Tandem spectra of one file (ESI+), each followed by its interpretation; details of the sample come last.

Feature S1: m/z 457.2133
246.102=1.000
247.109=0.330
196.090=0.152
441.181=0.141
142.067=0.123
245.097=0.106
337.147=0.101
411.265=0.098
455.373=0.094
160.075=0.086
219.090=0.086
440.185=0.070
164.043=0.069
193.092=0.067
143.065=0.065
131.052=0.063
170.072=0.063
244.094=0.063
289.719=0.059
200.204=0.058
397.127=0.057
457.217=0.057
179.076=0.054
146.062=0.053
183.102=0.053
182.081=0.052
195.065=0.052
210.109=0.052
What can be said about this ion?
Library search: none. Ranked ion formulas (unconfirmed): C20H33N4O6S+ 0.09. RT 8.9 min.

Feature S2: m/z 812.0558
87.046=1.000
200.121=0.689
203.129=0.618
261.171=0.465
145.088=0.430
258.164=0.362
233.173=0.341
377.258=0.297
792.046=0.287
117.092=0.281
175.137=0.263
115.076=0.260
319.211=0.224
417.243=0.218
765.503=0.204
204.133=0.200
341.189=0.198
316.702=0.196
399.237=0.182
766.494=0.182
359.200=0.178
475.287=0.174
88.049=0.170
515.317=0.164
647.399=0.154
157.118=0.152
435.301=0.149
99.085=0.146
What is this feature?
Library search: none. Formula: undetermined. Mass differences fit HF to 792.046. Small ions: 87.046 C4H7O2+. RT 9.5 min.

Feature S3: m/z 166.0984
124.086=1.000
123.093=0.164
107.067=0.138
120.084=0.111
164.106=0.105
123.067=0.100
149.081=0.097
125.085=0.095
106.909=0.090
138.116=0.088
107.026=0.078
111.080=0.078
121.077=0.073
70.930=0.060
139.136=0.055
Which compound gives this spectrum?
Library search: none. Ranked ion formulas (unconfirmed): C8H12N3O+ 0.14. Mass differences fit HNCO to 123.093. Small ions: 123.093 C7H11N2+. RT 9.7 min.

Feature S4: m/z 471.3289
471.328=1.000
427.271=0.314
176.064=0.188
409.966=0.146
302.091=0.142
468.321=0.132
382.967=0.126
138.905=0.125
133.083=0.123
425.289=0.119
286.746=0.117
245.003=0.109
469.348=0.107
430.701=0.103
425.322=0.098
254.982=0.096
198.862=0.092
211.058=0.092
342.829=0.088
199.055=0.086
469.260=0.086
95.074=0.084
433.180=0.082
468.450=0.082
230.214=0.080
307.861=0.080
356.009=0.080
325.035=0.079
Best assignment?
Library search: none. Formula: undetermined. Mass differences fit CH2O2 to 425.322, C2H6O to 425.289. RT 9.7 min.

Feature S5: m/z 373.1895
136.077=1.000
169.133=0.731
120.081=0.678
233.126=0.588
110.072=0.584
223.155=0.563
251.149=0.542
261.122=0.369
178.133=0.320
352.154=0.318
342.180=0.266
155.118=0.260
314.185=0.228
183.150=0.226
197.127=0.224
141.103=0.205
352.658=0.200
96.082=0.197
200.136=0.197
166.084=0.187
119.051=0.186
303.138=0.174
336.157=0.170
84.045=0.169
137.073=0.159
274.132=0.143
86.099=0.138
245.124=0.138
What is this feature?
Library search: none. Formula: undetermined. Small ions: 96.082 C6H10N+, 84.045 C4H6NO+. RT 4.6 min.

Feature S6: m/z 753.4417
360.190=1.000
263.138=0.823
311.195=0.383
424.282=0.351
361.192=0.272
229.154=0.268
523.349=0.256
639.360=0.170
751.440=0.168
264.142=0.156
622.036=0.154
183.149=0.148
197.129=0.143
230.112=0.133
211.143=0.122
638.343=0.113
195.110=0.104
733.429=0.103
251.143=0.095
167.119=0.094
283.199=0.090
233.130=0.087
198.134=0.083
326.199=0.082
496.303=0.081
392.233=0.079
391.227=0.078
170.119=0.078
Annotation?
Tentative composition C35H61N8O10+. The call may need more than this one scan. Estimated probability 0.57. RT 5.5 min.
Assigned peaks: 638.343 = C30H48N5O10+; 251.143 = C18H19O+; 233.130 = C13H17N2O2+; 197.129 = C10H17N2O2+; 183.149 = C10H19N2O+; 170.119 = C9H16NO2+; 167.119 = C9H15N2O+

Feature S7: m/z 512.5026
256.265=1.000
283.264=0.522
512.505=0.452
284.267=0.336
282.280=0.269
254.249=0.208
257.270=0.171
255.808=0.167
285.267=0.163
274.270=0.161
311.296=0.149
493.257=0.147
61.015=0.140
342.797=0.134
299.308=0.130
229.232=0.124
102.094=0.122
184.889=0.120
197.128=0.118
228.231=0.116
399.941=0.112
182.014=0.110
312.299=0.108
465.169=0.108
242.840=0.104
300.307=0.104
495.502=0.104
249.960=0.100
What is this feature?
Tentative composition C32H66NO3+. Estimated probability 0.59. RT 8.7 min.
Assigned peaks: 512.505 = C32H66NO3+ precursor; 311.296 = C20H39O2+; 283.264 = C18H35O2+; 282.280 = C18H36NO+; 256.265 = C16H34NO+; 254.249 = C16H32NO+; 228.231 = C14H30NO+

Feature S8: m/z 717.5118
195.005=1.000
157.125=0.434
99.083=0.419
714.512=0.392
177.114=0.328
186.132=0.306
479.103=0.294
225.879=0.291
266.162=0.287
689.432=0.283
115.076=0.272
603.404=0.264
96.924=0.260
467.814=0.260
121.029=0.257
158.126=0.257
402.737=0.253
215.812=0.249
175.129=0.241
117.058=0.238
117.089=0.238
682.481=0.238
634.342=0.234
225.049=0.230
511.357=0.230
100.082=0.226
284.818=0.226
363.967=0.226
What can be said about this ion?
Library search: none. Formula: undetermined. Mass differences fit H2O + NH3 to 682.481. Small ions: 157.125 C9H17O2+. RT 9.5 min.

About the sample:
Organism or sample type: Staphylococcus aureus
Mass spectrometer: maxis
Preparation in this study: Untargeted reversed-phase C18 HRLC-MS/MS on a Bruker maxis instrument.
Medium: CA-MHB
Study: UCSD U01 iARM Preliminary Metabolomics Untargeted RP-C18
